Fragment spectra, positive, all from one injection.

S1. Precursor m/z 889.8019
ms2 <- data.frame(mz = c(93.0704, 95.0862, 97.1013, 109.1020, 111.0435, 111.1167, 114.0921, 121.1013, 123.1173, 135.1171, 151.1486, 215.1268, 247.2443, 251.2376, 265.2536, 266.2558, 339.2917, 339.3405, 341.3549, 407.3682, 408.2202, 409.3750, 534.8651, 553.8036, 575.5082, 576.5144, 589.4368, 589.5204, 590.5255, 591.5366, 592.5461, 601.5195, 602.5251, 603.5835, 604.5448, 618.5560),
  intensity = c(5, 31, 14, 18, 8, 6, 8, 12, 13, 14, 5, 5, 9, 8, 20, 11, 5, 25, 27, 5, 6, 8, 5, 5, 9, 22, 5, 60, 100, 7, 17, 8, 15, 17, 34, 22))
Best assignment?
Tentative composition C55H105N2O6+. This ion alone may not settle the call. tR 27.9 min.
Peak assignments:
604.5448 C39H72O4+•
601.5195 C34H69N2O6+
591.5366 C38H71O4+
589.5204 C33H69N2O6+
576.5144 C37H68O4+•
575.5082 C37H67O4+
341.3549 C21H45N2O+
339.2917 C21H39O3+
265.2536 C18H33O+
251.2376 C17H31O+
247.2443 C18H31+
151.1486 C11H19+
135.1171 C10H15+
123.1173 C9H15+
121.1013 C9H13+
114.0921 C6H12NO+
111.1167 C8H15+
109.1020 C8H13+
97.1013 C7H13+
95.0862 C7H11+
93.0704 C7H9+

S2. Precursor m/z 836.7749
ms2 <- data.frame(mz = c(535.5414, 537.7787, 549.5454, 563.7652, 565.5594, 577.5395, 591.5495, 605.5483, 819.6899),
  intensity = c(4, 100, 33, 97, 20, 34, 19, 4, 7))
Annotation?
Tentative composition C52H102NO6+. This scan alone may not settle the call. tR 28.0 min.

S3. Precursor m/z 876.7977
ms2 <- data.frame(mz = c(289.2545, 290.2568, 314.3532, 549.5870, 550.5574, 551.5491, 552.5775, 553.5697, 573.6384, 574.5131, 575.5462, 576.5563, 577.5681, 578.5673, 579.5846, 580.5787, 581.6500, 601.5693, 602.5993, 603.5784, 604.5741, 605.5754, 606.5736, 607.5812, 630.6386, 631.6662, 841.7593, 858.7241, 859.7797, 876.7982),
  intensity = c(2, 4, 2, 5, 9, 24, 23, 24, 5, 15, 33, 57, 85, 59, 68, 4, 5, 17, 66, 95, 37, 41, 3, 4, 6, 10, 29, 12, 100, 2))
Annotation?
Tentative composition C55H104NO6+. The selected precursor is its M+2 isotope peak. tR 28.0 min.

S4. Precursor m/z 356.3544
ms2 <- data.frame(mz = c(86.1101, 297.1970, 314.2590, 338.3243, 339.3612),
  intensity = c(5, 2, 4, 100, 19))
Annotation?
Tentative composition C22H46NO2+. Some main peaks are unassigned, so the spectrum may be mixed. tR 28.0 min.

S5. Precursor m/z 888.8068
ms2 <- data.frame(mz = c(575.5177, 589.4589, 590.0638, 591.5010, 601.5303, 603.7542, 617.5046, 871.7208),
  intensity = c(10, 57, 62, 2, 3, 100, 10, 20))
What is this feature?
Composition C56H106NO6+; not identified further. This scan alone may not settle the call. Some main peaks are unassigned, so the spectrum may be mixed. tR 28.0 min.

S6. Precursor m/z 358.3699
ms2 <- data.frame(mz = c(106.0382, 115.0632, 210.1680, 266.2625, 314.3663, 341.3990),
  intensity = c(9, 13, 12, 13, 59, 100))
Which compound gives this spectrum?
Composition C22H48NO2+; not identified further. This scan alone may not settle the call. tR 28.0 min.

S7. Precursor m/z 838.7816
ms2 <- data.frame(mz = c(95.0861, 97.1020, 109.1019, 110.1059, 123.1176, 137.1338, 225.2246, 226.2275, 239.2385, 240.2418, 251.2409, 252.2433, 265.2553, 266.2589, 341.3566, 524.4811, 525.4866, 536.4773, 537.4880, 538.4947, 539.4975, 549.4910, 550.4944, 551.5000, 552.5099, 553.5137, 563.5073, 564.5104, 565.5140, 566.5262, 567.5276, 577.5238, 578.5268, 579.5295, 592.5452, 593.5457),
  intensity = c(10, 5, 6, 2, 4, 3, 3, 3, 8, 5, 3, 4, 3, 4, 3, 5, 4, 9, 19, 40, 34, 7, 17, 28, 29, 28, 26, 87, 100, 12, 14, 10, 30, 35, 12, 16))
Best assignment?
Tentative composition C52H102NO6+. The selected precursor is its M+2 isotope peak. tR 28.1 min.

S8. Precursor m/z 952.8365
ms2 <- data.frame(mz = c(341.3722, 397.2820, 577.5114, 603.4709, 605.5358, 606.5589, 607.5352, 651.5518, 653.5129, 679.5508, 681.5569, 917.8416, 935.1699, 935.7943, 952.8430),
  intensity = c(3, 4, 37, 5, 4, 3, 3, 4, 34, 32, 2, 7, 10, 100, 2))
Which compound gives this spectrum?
Tentative composition C61H110NO6+. tR 28.1 min.

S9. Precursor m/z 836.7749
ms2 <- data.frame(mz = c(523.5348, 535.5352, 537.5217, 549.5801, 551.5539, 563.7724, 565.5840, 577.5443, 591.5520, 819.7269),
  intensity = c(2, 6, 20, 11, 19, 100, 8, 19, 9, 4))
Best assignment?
Tentative composition C52H102NO6+. This scan alone may not settle the call. Some main peaks are unassigned, so the spectrum may be mixed. tR 28.1 min.

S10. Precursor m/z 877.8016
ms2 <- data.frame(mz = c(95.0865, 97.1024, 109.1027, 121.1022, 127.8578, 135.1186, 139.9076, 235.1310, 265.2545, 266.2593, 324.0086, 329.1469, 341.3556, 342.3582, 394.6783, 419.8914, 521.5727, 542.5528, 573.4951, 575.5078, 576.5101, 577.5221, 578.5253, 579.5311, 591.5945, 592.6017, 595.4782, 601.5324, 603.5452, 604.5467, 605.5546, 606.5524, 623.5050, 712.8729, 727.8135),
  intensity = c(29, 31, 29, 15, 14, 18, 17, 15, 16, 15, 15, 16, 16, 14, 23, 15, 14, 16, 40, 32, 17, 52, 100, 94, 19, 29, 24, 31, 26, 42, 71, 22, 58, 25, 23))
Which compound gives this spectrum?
Tentative composition C54H105N2O6+. This scan alone may not settle the call. tR 28.1 min.

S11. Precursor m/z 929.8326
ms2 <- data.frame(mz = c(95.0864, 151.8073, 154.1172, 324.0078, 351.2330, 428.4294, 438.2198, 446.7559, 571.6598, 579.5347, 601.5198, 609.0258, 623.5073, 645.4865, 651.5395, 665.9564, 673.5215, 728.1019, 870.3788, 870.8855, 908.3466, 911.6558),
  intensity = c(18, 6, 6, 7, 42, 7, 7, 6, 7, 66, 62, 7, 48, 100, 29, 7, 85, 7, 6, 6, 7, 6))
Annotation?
Tentative composition C58H109N2O6+. This ion alone may not settle the call. tR 28.1 min.

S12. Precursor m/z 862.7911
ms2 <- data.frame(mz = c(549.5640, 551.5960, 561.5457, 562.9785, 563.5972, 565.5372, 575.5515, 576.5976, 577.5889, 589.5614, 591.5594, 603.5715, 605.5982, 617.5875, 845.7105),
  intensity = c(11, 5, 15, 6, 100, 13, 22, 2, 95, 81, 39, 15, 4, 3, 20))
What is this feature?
Tentative composition C54H104NO6+. tR 28.1 min.

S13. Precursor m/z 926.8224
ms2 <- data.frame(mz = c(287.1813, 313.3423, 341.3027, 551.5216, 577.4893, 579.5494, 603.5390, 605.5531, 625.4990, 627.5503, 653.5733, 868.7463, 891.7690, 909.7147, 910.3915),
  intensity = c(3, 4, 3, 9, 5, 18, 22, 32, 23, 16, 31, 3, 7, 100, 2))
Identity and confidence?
Composition C59H108NO6+; not identified further. Some main peaks are unassigned, so the spectrum may be mixed. tR 28.1 min.

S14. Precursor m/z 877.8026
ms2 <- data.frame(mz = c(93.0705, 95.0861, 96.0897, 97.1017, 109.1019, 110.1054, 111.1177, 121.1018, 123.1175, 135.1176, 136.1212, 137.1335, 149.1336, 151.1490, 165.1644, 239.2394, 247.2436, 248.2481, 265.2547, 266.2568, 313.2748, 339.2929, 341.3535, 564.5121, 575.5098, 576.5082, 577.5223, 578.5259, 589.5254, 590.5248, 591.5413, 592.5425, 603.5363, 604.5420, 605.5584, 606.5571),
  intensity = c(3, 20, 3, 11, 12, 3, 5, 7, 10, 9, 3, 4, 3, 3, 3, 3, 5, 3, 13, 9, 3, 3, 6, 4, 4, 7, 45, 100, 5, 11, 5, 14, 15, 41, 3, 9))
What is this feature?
Tentative composition C54H105N2O6+. This ion alone may not settle the call. tR 28.1 min.
Peak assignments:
577.5223 C37H69O4+
265.2547 C18H33O+
247.2436 C18H31+
137.1335 C10H17+
135.1176 C10H15+
123.1175 C9H15+
121.1018 C9H13+
111.1177 C8H15+
109.1019 C8H13+
97.1017 C7H13+
95.0861 C7H11+

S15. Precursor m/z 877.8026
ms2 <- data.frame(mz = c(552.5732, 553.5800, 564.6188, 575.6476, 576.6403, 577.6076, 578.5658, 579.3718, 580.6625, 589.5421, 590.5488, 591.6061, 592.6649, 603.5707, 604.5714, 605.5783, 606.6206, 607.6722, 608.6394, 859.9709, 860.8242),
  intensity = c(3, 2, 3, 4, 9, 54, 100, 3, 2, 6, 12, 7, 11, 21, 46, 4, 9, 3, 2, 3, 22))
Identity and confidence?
Tentative composition C54H105N2O6+. This ion alone may not settle the call. tR 28.1 min.
Peak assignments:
606.6206 C40H80NO2+
604.5714 C39H74NO3+
603.5707 C35H75N2O5+
589.5421 C35H73O6+
577.6076 C38H77N2O+

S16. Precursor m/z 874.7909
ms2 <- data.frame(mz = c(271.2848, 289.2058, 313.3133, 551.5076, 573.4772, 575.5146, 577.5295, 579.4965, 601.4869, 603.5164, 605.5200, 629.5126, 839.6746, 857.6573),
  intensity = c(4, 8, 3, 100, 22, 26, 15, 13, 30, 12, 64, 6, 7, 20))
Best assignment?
Composition C55H104NO6+; not identified further. tR 28.2 min.

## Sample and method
Organism or sample type: Homo sapiens
Acquired on: LTQ Orbitrap Velos
Sample metadata: material: cells; treatment: viral protein NSP5 plasmid; strain: HEK293T; time: 48 h
Project: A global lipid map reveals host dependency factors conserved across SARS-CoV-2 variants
